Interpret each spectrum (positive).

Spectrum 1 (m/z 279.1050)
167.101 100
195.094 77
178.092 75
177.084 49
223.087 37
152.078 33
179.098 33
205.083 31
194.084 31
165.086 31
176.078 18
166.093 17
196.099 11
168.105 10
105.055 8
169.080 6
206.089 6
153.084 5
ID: Ion formula probably C18H15O3+. A better scan would help confirm this. Some main peaks are unassigned, so the spectrum may be mixed. Retention 6.9 min.

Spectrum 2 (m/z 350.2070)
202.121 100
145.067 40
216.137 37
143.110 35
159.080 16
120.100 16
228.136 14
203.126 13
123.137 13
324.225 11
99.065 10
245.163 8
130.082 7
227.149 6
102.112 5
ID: Ion formula probably C18H28N3O4+. (p = 0.51). Retention 3.1 min.

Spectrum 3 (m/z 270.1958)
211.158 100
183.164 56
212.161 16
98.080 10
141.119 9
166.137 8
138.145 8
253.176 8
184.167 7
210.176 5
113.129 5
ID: Ion formula probably C12H24N5O2+. A better scan would help confirm this. Retention 1.1 min.

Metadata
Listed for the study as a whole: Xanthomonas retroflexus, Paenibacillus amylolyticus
Acquired on: microTOF LC
Preparation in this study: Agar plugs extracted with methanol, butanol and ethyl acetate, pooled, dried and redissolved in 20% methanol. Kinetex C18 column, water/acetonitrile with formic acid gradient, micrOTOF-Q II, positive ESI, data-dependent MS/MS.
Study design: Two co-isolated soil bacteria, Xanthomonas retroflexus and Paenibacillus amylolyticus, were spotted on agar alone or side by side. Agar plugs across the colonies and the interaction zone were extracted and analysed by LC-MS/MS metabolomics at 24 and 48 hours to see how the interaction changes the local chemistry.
Time: 24 h
Medium: 50% tryptic soy agar
Extract: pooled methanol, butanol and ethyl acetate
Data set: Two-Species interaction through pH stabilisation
